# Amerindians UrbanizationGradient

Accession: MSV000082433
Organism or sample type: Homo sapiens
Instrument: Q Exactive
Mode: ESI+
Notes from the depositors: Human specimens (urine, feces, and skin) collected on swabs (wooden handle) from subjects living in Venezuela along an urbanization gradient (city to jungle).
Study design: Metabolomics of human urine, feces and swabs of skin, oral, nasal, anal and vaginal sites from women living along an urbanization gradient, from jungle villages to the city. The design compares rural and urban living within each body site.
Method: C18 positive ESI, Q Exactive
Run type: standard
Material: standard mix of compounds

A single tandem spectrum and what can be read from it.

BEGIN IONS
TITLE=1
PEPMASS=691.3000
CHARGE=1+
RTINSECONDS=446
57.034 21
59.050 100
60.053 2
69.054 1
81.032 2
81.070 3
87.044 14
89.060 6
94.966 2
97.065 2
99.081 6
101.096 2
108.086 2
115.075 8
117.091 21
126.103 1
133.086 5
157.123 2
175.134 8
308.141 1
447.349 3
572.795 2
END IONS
Low-mass fragments fit 89.060 C4H9O2+, 87.044 C4H7O2+, 59.050 C3H7O+, 57.034 C3H5O+. Candidate ion formulas, none certain: C37H47N4O5S2+ (92% of fragment height). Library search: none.
